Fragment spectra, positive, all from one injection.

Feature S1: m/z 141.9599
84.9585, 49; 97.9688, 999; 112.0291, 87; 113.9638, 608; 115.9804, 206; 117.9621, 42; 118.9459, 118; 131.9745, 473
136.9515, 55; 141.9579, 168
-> Likely inorganic or metal-containing ion. Retention time: 14.8 min.

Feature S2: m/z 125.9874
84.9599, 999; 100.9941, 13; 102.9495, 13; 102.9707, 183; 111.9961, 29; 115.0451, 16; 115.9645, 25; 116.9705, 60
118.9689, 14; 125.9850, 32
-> Likely inorganic or metal-containing ion. Retention time: 14.8 min.

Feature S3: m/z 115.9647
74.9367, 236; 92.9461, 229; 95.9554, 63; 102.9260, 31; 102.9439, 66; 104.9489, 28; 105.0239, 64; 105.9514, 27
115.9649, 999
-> Likely inorganic or metal-containing ion. Retention time: 14.7 min.

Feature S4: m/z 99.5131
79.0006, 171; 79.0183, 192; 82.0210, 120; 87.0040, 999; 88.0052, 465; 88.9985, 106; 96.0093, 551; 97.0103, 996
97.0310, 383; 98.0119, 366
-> No formula scored well. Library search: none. Retention time: 14.7 min.

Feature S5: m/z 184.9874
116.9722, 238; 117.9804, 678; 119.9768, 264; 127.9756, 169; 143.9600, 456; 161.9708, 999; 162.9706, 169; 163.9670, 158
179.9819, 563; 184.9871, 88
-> Likely inorganic or metal-containing ion. Retention time: 14.7 min.

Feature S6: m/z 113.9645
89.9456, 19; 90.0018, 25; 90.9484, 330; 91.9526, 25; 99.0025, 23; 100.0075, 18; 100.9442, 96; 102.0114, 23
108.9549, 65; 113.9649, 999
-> Likely iron adduct ion: FeC2H4NO+. Retention time: 14.8 min.

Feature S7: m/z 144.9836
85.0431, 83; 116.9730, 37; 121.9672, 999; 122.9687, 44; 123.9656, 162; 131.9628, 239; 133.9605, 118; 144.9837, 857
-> Best ion formula, uncertain: C5H2N2NaS+. A better scan would help confirm this. Some main peaks are unassigned, so the spectrum may be mixed. Retention time: 14.6 min.

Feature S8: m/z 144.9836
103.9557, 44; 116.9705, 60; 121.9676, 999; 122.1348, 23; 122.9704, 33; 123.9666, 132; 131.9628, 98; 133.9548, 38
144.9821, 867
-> Best ion formula, uncertain: C5H2N2NaS+. A better scan would help confirm this. Some main peaks are unassigned, so the spectrum may be mixed. Retention time: 14.5 min.

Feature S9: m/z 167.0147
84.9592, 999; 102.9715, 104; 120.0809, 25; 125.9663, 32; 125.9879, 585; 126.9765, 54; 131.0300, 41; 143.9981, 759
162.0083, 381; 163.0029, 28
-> Likely manganese adduct ion: MnC6H10NO+. Retention time: 14.8 min.

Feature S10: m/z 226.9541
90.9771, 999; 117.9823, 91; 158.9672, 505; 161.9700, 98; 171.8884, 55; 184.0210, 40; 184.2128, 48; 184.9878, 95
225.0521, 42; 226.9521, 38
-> Likely inorganic or metal-containing ion. Retention time: 14.6 min.

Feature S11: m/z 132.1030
86.0958, 916 <C5H12N+ (loss of CH2O2)>; 117.9619, 80; 132.1016, 999 <C6H14NO2+ precursor>
-> C6H14NO2+; most likely C6H13NO2 as [M+H]+. No structure assigned. Retention time: 14.3 min.
Chance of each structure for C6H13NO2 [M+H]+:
Isoleucine, CCC(C)C(N)C(=O)O, p=0.10
Leucine, CC(C)CC(N)C(=O)O, p=0.05
other, p=0.85

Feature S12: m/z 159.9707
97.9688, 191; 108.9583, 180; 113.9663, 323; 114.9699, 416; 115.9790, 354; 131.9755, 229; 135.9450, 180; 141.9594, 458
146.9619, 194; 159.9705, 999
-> Likely inorganic or metal-containing ion. Retention time: 14.8 min.

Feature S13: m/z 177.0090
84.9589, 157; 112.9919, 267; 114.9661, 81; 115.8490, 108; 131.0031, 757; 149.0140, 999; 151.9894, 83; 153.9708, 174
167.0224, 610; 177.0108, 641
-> Likely metal adduct ion. Retention time: 14.8 min.

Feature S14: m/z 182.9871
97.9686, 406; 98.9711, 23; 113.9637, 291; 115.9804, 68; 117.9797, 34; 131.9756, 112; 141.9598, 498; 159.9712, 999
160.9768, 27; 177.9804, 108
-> Likely inorganic or metal-containing ion. Retention time: 14.8 min.

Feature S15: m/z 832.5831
86.0963, 35 <C5H12N+>; 146.9833, 244; 184.0746, 89; 627.5331, 53; 649.5177, 304; 650.5230, 147; 773.5096, 235 <C43H75NaO8P+ (loss of C3H9N)>; 774.5184, 94
829.5669, 40; 832.5840, 999 <C46H84NNaO8P+ precursor>
-> Best ion formula, uncertain: C46H84NNaO8P+. Class: Glycerophospholipids. Retention time: 14.6 min.

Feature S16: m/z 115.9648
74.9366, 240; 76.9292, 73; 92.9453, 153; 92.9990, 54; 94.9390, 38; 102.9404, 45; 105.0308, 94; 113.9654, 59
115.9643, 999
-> Likely inorganic or metal-containing ion. A better scan would help confirm this. Retention time: 14.7 min.

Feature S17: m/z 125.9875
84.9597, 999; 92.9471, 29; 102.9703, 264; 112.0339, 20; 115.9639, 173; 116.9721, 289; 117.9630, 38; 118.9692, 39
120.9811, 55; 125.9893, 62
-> Likely inorganic or metal-containing ion. Retention time: 14.7 min.

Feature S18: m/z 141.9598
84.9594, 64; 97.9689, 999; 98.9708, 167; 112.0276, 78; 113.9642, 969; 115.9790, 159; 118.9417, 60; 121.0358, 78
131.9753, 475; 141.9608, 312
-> Likely inorganic or metal-containing ion. Retention time: 14.8 min.

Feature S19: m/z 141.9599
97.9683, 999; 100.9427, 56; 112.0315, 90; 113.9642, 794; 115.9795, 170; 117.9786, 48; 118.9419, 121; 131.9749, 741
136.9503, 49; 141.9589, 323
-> Likely inorganic or metal-containing ion. Retention time: 14.8 min.

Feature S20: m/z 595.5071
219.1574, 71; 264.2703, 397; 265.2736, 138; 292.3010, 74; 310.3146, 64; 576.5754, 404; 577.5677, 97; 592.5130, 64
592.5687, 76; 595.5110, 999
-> No formula scored well. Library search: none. Retention time: 14.3 min.

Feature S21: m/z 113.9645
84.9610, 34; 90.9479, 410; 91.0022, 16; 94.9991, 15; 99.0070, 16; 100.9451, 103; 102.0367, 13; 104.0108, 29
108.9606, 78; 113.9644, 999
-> Likely iron adduct ion: FeC2H4NO+. Retention time: 14.8 min.

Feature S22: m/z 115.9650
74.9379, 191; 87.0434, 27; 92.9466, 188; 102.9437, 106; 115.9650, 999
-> Likely nickel adduct ion: NiC2H4NO+. Retention time: 14.7 min.

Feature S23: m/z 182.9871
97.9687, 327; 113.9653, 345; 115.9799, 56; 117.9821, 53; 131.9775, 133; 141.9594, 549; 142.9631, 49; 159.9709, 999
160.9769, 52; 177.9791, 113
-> Likely inorganic or metal-containing ion. Retention time: 14.8 min.

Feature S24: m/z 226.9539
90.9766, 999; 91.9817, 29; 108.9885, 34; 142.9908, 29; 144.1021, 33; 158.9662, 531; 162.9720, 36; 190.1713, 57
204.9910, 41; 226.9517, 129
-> Likely salt cluster ion: C3HO4F3Na3+. A better scan would help confirm this. Retention time: 14.6 min.

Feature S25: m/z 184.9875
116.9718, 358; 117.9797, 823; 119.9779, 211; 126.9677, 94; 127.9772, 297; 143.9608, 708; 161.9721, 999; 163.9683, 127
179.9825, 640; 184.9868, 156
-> Likely inorganic or metal-containing ion. Retention time: 14.7 min.

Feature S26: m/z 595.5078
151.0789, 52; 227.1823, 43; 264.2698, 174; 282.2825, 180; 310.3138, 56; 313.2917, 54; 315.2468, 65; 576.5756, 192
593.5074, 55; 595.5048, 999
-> Best ion formula, uncertain: C40H67O3+. Another ion of the same compound would help confirm this. Retention time: 14.3 min.

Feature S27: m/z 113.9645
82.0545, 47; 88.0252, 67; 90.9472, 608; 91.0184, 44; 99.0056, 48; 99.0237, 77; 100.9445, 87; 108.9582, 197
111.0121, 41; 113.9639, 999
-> Likely inorganic or metal-containing ion. Retention time: 14.8 min.

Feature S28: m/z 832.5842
86.0958, 91 <C5H12N+>; 146.9845, 256 <C4H4O4P+>; 184.0758, 115 <C12H10NO+>; 627.5367, 61; 649.5196, 386; 650.5245, 163; 773.5107, 434 <C43H75NaO8P+ (loss of C3H9N)>; 774.5237, 157
775.5295, 62; 832.5839, 999 <C46H84NNaO8P+ precursor>
-> Best ion formula, uncertain: C46H84NNaO8P+. Class: Glycerophospholipids. Retention time: 14.6 min.

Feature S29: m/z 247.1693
83.0586, 25; 124.0878, 999 <C6H10N3+>; 125.0910, 24; 148.0879, 122 <C8H10N3+ (loss of C4H9N3)>; 151.1280, 34; 165.1080, 43; 178.0019, 23; 189.1154, 57 <C10H13N4+ (loss of C2H6N2)>
206.1385, 71 <C10H16N5+ (loss of C2H3N)>; 247.1700, 389
-> Best ion formula, uncertain: C12H19N6+. Retention time: 14.6 min.

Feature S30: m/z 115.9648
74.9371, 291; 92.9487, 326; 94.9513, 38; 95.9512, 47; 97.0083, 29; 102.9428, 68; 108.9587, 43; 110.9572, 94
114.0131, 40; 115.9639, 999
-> Likely inorganic or metal-containing ion. Retention time: 14.7 min.

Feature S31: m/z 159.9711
97.9694, 574 <C3NOS+ (loss of CH2O3)>; 113.9622, 97; 116.9779, 102; 128.9512, 154; 131.9760, 268 <C3H2NO3S+ (loss of CO)>; 135.9543, 114; 141.9600, 196 <C4NO3S+ (loss of H2O)>; 146.9636, 164
157.0546, 112; 159.9694, 999 <C4H2NO4S+ precursor>
-> Best ion formula, uncertain: C4H2NO4S+. A better scan would help confirm this. Retention time: 14.8 min.

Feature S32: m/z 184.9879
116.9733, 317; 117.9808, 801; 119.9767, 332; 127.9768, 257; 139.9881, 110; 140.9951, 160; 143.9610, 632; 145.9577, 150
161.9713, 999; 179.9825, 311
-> Likely inorganic or metal-containing ion. Retention time: 14.7 min.

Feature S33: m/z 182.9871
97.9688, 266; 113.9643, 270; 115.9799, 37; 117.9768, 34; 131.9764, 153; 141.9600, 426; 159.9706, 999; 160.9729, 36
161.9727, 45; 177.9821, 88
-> Likely inorganic or metal-containing ion. Retention time: 14.8 min.

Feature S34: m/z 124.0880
83.0535, 17; 107.0603, 17 <C6H7N2+ (loss of NH3)>; 124.0882, 999 <C6H10N3+ precursor>
-> Best ion formula, uncertain: C6H10N3+. A better scan would help confirm this. Retention time: 14.3 min.
Chance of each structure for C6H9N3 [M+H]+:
2-amino-4,6-dimethylpyrimidine, Cc1cc(C)nc(N)n1, p=0.20
2,5-dimethylpyrimidin-4-amine, Cc1ncc(C)c(N)n1, p=0.05
benzene-1,2,4-triamine, Nc1ccc(N)c(N)c1, p=0.05
other, p=0.70

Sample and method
Sample origin: Mus musculus
Mass spectrometer: maXis
Method: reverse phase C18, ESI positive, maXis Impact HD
Health: NASH, HCC, CD8KO
Treatment: high-fat diet
Genotype: Cd8a knockout
Strain: C57Bl/6
Extract: ethanol-water (9:1)
Material: feces
Time: 11 months
Antibiotics: none
Dataset: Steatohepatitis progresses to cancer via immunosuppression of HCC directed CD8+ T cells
